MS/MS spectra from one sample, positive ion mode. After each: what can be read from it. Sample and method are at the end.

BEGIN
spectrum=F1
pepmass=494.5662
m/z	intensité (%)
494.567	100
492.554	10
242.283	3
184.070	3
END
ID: Best ion formula, uncertain: C34H72N+. tR 581 s.

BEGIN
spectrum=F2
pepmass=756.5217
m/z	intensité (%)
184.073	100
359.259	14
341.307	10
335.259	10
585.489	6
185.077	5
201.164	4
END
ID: Tentatively the lipid PS O-35:4 (C41H74NO9P, [M+H]+). (p = 0.56). tR 583 s.
Fragment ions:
201.164 C15H21+
335.259 C21H35O3+
341.307 C21H41O3+
359.259 C23H35O3+
585.489 C38H65O4+ (C3H10NO5P lost)

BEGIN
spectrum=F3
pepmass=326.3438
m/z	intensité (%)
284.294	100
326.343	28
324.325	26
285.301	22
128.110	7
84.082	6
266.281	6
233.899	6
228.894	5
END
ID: Best ion formula, uncertain: C21H44NO+. (p = 0.79). tR 592 s.
Fragment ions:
84.082 C5H10N+
284.294 C18H38NO+ (C3H6 lost)
326.343 precursor
Ranked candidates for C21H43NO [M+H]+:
8% N-propan-2-yloctadecanamide, CCCCCCCCCCCCCCCCCC(=O)NC(C)C
4% 16-methyl-N-propan-2-ylheptadecanamide, CC(C)CCCCCCCCCCCCCCC(=O)NC(C)C
88% none of these

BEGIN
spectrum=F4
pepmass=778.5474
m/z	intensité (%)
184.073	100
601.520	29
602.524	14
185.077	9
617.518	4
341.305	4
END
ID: Ion C44H77NO8P+, likely [M+H]+ of C44H76NO8P; structure open. Class: Glycerophospholipids. (p = 0.76). tR 610 s.
Fragment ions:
341.305 C21H41O3+
601.520 C39H69O4+ (C5H8NO4P lost)

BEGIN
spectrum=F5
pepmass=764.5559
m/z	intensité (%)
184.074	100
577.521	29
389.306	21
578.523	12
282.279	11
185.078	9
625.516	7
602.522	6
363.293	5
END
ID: Tentatively the lipid PC O-36:6 (C44H78NO7P, [M+H]+). (p = 0.56). tR 611 s.
Fragment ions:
282.279 C18H36NO+
389.306 C25H41O3+
577.521 C37H69O4+ (C7H10NO3P lost)
602.522 C35H73NO4P+ (C9H6O3 lost)

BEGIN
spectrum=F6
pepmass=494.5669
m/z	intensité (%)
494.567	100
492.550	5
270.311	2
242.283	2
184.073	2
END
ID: Best ion formula, uncertain: C34H72N+. tR 612 s.

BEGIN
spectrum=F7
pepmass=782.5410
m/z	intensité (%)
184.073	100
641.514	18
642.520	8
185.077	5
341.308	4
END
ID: Best ion formula, uncertain: C43H77NO9P+. Class: Glycerophospholipids. (p = 0.74). tR 613 s.
Fragment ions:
641.514 C41H69O5+ (C2H8NO4P lost)

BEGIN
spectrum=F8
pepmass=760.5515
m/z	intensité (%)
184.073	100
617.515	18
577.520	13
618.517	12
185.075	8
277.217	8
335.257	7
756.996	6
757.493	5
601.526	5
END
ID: Best ion formula, uncertain: C41H79NO9P+. A better scan would help confirm this. (p = 0.74). tR 614 s.
Fragment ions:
277.217 C18H29O2+
335.257 C21H35O3+
577.520 C37H69O4+ (C4H10NO5P lost)
617.515 C39H69O5+ (C2H10NO4P lost)
618.517 C35H73NO5P+ (C6H6O4 lost)

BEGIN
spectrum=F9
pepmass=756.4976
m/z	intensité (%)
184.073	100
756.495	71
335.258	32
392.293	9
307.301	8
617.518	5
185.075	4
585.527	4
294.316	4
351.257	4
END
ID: Tentatively the lipid LPC 36:10 (C44H70NO7P, [M+H]+). (p = 0.56). tR 618 s.
Fragment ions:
294.316 C20H40N+
307.301 C21H39O+
335.258 C21H35O3+
756.495 precursor

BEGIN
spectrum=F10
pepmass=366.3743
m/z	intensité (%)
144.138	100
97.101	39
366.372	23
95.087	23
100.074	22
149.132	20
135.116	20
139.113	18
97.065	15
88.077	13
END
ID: Ion C24H48NO+, likely [M+H]+ of C24H47NO; structure open. A better scan would help confirm this. (p = 0.76). tR 620 s.
Fragment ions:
88.077 C4H10NO+
95.087 C7H11+
97.065 C6H9O+
97.101 C7H13+
100.074 C5H10NO+
135.116 C10H15+
139.113 C9H15O+
144.138 C8H18NO+
149.132 C11H17+
366.372 precursor

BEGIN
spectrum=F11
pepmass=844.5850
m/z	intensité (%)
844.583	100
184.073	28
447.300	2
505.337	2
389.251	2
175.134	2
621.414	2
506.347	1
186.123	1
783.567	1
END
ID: Best ion formula, uncertain: C49H83NO8P+. A better scan would help confirm this. (p = 0.70). tR 634 s.
Fragment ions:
175.134 C9H19O3+
844.583 precursor

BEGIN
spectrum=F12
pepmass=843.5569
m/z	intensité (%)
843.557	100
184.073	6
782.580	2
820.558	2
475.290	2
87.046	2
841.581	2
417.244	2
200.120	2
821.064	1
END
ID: Best ion formula, uncertain: C46H81N2NaO8P+. This ion alone may not settle the call. (p = 0.51). tR 647 s.

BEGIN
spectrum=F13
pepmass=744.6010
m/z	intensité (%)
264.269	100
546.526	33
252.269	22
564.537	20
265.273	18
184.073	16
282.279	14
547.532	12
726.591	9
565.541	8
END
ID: Tentatively the lipid HexCer 36:1;O3 (C42H81NO9, [M+H]+). (p = 0.60). tR 652 s.
Fragment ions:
252.269 C17H34N+
264.269 C18H34N+
282.279 C18H36NO+
546.526 C36H68NO2+ (C6H14O7 lost)
564.537 C36H70NO3+ (C6H12O6 lost)
726.591 C42H80NO8+ (H2O lost)

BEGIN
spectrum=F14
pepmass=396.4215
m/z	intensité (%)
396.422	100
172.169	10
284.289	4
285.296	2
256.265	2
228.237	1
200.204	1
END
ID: [M+H]+ of C26H53NO; a weak lead is 16-methyl-N-octylheptadecanamide, CCCCCCCCNC(=O)CCCCCCCCCCCCCCC(C)C or something close to it. A better scan would help confirm this. (p = 0.52). tR 652 s.
Fragment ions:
172.169 C10H22NO+
256.265 C16H34NO+ (C10H20 lost)
396.422 precursor
Ranked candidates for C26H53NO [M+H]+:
30% N-octadecyloctanamide, CCCCCCCCCCCCCCCCCCNC(=O)CCCCCCC
16% 16-methyl-N-octylheptadecanamide, CCCCCCCCNC(=O)CCCCCCCCCCCCCCC(C)C
3% N,N-dibutyloctadecanamide, CCCCCCCCCCCCCCCCCC(=O)N(CCCC)CCCC
51% none of these

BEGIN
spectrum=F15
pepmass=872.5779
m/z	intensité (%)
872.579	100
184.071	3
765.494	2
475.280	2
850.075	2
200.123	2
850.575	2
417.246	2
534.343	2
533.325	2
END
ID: Best ion formula, uncertain: C50H83NO9P+. A better scan would help confirm this. (p = 0.70). tR 655 s.

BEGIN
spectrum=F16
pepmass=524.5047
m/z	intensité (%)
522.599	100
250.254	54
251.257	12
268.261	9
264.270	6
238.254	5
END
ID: The ion is C33H66NO3+. Some main peaks are unassigned, so the spectrum may be mixed. tR 665 s.

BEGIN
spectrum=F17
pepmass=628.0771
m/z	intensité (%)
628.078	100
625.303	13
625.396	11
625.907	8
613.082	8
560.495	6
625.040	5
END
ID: Likely inorganic or metal-containing ion. A better scan would help confirm this. (p = 0.75). tR 680 s.

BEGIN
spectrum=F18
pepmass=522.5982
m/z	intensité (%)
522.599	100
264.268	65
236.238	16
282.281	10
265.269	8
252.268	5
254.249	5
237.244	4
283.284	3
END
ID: Best ion formula, uncertain: C36H76N+. tR 683 s.

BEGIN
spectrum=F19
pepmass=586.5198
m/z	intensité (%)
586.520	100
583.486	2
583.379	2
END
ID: The ion is C36H69NNaO3+. This ion alone may not settle the call. tR 689 s.

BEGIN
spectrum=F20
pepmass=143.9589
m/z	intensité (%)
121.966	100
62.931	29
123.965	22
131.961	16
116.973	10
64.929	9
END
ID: Likely inorganic or metal-containing ion. (p = 0.80). tR 695 s.

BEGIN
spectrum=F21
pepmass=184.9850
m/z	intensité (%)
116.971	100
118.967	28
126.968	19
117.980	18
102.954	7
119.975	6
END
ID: Likely inorganic or metal-containing ion. (p = 0.80). tR 695 s.

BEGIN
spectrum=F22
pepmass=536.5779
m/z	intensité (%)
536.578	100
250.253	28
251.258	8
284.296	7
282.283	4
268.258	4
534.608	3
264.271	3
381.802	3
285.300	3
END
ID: Best ion formula, uncertain: C36H74NO+. A better scan would help confirm this. (p = 0.87). tR 705 s.
Fragment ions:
250.253 C17H32N+
264.271 C18H34N+
284.296 C18H38NO+
536.578 precursor
Ranked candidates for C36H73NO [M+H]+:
27% N-octadecyloctadecan-1-imine oxide, CCCCCCCCCCCCCCCCCC=[N+]([O-])CCCCCCCCCCCCCCCCCC
16% N-octadecyloctadecanamide, CCCCCCCCCCCCCCCCCCNC(=O)CCCCCCCCCCCCCCCCC
9% 16-methyl-N-(16-methylheptadecyl)heptadecanamide, CC(C)CCCCCCCCCCCCCCCNC(=O)CCCCCCCCCCCCCCC(C)C
48% none of these

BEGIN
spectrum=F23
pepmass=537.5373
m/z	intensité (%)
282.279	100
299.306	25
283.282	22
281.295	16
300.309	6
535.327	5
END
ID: [M+H]+ of C34H68N2O2; a weak lead is N-[2-(hexadecanoylamino)ethyl]hexadecanamide, CCCCCCCCCCCCCCCC(=O)NCCNC(=O)CCCCCCCCCCCCCCC or something close to it. Class: Fatty Acyls. (p = 0.68). tR 718 s.
Fragment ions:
281.295 C18H37N2+
282.279 C18H36NO+
299.306 C18H39N2O+
Ranked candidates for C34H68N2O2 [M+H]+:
68% N-[2-(hexadecanoylamino)ethyl]hexadecanamide, CCCCCCCCCCCCCCCC(=O)NCCNC(=O)CCCCCCCCCCCCCCC
32% none of these

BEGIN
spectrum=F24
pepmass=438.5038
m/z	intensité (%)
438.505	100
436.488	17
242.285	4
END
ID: Best ion formula, uncertain: C30H64N+. A better scan would help confirm this. tR 723 s.

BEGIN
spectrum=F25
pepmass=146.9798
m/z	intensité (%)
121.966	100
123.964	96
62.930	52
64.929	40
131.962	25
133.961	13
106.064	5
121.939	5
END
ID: Likely inorganic or metal-containing ion. (p = 0.80). tR 740 s.

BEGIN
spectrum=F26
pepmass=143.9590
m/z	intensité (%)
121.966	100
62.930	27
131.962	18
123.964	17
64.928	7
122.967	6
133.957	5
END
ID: Likely inorganic or metal-containing ion. (p = 0.80). tR 741 s.

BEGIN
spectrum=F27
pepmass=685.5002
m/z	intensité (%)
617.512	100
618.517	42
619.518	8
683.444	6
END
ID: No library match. Formula candidates: C46H69O2S+ (76% of fragment height). tR 760 s.

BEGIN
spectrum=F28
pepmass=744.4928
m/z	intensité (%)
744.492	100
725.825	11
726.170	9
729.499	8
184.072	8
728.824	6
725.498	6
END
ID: The ion is C41H72NNaO7P+. This ion alone may not settle the call. tR 766 s.

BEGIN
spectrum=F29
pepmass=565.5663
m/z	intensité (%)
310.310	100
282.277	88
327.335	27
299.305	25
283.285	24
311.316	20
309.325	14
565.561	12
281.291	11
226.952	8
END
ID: [M+H]+ of C36H72N2O2; a weak lead is N-[2-(hexadecanoylamino)ethyl]octadecanamide, CCCCCCCCCCCCCCCCCC(=O)NCCNC(=O)CCCCCCCCCCCCCCC or something close to it. Class: Fatty Acyls. (p = 0.63). tR 787 s.
Fragment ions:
282.277 C18H36NO+
299.305 C18H39N2O+
309.325 C20H41N2+
310.310 C20H40NO+
327.335 C20H43N2O+
565.561 precursor
Ranked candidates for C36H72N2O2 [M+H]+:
63% N-[2-(hexadecanoylamino)ethyl]octadecanamide, CCCCCCCCCCCCCCCCCC(=O)NCCNC(=O)CCCCCCCCCCCCCCC
37% none of these

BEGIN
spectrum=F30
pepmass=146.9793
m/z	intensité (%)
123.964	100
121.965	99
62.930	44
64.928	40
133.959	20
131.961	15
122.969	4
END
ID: Likely inorganic or metal-containing ion. (p = 0.80). tR 788 s.

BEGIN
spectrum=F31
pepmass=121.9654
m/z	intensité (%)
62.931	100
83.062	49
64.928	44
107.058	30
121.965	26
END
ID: Likely inorganic or metal-containing ion. A better scan would help confirm this. (p = 0.76). tR 788 s.

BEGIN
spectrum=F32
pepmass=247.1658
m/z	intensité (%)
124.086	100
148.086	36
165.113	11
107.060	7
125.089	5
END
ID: Best ion formula, uncertain: C12H19N6+. (p = 0.74). tR 789 s.
Fragment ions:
107.060 C6H7N2+ (C6H12N4 lost)
124.086 C6H10N3+ (C6H9N3 lost)
148.086 C8H10N3+ (C4H9N3 lost)
165.113 C8H13N4+ (C4H6N2 lost)

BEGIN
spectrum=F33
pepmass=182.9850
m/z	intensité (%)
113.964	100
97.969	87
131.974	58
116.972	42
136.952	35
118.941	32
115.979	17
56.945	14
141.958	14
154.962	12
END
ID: Likely inorganic or metal-containing ion. (p = 0.80). tR 802 s.

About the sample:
Source given for the study: food metagenome
Acquired on: maXis
Sample metadata: extract: ethanol-water (19:1); material: Mouse; method: C18 reverse phase UHPLC, ESI positive, Bruker maXis impact HD; setting: solid material, frozen
Dataset: GFOP - Food - Beverage - Data set 1
Keywords: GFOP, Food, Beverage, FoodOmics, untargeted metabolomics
